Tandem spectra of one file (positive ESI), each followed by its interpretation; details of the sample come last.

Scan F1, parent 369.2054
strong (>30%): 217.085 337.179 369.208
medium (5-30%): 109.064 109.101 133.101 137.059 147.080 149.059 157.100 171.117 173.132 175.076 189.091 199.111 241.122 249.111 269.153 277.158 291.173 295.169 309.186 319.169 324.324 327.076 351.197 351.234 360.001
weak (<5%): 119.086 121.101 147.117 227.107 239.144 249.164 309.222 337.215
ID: Mass differences fit CH4O to 337.179. Candidate ion formulas, none certain: C23H29O4+ (score 0.89, explains 61%). If C23H29O4+: fragment formulas: 337.179 C22H25O3+, 319.169 C22H23O2+, 291.173 C21H23O+, 277.158 C20H21O+, 269.153 C18H21O2+, 249.111 C14H17O4+, 241.122 C16H17O2+, 217.085 C13H13O3+, 199.111 C14H15O+, 189.091 C12H13O2+, 173.132 C13H17+, 157.100 C12H13+, 149.059 C9H9O2+, 147.117 C11H15+, 147.080 C10H11O+, 137.059 C8H9O2+, 133.101 C10H13+, 121.101 C9H13+, 119.086 C9H11+, 109.101 C8H13+, 109.064 C7H9O+. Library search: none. tR 605 s.

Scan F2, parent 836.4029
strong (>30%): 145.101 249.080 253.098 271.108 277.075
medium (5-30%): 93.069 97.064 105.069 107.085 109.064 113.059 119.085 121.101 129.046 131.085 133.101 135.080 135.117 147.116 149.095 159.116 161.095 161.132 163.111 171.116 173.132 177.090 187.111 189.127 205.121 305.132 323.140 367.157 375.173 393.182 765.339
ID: Fragments with one fitting formula: 173.132 C13H17+, 171.116 C13H15+, 163.111 C11H15O+, 161.132 C12H17+, 159.116 C12H15+, 149.095 C10H13O+, 147.116 C11H15+, 145.101 C11H13+, 135.117 C10H15+, 135.080 C9H11O+, 133.101 C10H13+, 131.085 C10H11+, 121.101 C9H13+, 119.085 C9H11+, 113.059 C6H9O2+, 109.064 C7H9O+, 107.085 C8H11+, 105.069 C8H9+, 97.064 C6H9O+, 93.069 C7H9+. No formula scored well. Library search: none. tR 644 s.

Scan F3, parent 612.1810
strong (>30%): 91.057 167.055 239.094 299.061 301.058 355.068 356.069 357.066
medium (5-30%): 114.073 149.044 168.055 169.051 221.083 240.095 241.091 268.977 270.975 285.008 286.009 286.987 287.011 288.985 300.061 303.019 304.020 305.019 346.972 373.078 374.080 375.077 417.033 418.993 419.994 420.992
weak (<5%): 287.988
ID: Fragments with one fitting formula: 168.055 C10H6N3+, 149.044 C5H9O5+. No formula scored well. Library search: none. tR 678 s.

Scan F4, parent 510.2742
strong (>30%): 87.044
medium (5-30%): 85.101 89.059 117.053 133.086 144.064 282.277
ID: Fragments with one fitting formula: 133.086 C6H13O3+, 89.059 C4H9O2+, 87.044 C4H7O2+, 85.101 C6H13+. Candidate ion formulas, none certain: C32H36N3O3+ (score 0.34, explains 58%). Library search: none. tR 639 s.

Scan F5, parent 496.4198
strong (>30%): 89.059 133.085 283.174 [C12H27O7+]
medium (5-30%): 71.085 [C5H11+] 85.101 [C6H13+] 87.044 [C4H7O2+] 107.070 [C4H11O3+] 109.101 [C8H13+] 130.086 177.112 195.122 [C8H19O5+] 239.149 [C10H23O6+]
weak (<5%): 73.064 [C4H9O+]
ID: Likely formula C26H54O7 ([M+NH4]+, ion C26H58NO7+). Estimated probability 0.89. tR 650 s.
Possible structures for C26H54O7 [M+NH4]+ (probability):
  3,6,9,12,15,18-Hexaoxadotriacontan-1-ol, CCCCCCCCCCCCCCOCCOCCOCCOCCOCCOCCO, p=0.30
  CCCCCCCCCCCCC(C)OCCOCCOCCOCCOCCOCCO (in silico), p=0.07
  none of these, p=0.63

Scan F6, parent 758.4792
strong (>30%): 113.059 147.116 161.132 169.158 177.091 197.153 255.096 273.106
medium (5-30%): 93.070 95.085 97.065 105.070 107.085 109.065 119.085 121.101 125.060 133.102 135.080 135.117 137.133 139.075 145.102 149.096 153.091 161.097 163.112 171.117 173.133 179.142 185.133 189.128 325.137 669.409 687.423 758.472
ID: Fragments with one fitting formula: 169.158 C11H21O+, 161.132 C12H17+, 153.091 C9H13O2+, 147.116 C11H15+, 135.117 C10H15+, 125.060 C7H9O2+, 121.101 C9H13+, 119.085 C9H11+, 113.059 C6H9O2+, 109.065 C7H9O+, 107.085 C8H11+, 105.070 C8H9+, 97.065 C6H9O+, 95.085 C7H11+. No formula scored well. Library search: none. tR 638 s.

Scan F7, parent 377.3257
strong (>30%): 89.059 133.085 195.122 [C8H19O5+] 359.294
medium (5-30%): 57.070 [C4H9+] 71.085 [C5H11+] 85.101 [C6H13+] 107.070 [C4H11O3+] 130.086 151.096 [C6H15O4+] 177.112 331.298
weak (<5%): 109.101 [C8H13+] 345.272
ID: [M+H]+ of C21H44O5; a weak lead is 2-[2-[2-(2-tridecoxyethoxy)ethoxy]ethoxy]ethanol, CCCCCCCCCCCCCOCCOCCOCCOCCO or something close to it. Likely class: Organooxygen compounds. Estimated probability 0.58. tR 636 s.
Possible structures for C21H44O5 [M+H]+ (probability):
  2-[2-[2-(2-tridecoxyethoxy)ethoxy]ethoxy]ethanol, CCCCCCCCCCCCCOCCOCCOCCOCCO, p=0.58
  none of these, p=0.42

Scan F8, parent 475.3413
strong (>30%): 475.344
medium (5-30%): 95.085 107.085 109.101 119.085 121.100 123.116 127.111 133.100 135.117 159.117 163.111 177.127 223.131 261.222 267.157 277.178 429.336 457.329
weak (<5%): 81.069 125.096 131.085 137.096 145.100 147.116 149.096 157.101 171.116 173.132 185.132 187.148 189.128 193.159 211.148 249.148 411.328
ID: Mass differences fit H2O to 457.329, CH2O2 to 429.336. Fragments with one fitting formula: 173.132 C13H17+, 171.116 C13H15+, 163.111 C11H15O+, 157.101 C12H13+, 149.096 C10H13O+, 147.116 C11H15+, 145.100 C11H13+, 135.117 C10H15+, 133.100 C10H13+, 131.085 C10H11+, 127.111 C8H15O+, 125.096 C8H13O+, 123.116 C9H15+, 121.100 C9H13+, 119.085 C9H11+, 109.101 C8H13+, 107.085 C8H11+, 95.085 C7H11+, 81.069 C6H9+. No formula scored well. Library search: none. tR 611 s.

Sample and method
Source given for the study: environmental samples
Mass spectrometer: LTQ Orbitrap Elite
Preparation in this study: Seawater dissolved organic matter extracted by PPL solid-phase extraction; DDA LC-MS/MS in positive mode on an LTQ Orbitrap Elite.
Sample: method: positive mode DDA LC-MS/MS, LTQ Orbitrap Elite; setting: coastal pier, diel sampling; material: seawater dissolved organic matter; extract: PPL solid-phase extraction
Title: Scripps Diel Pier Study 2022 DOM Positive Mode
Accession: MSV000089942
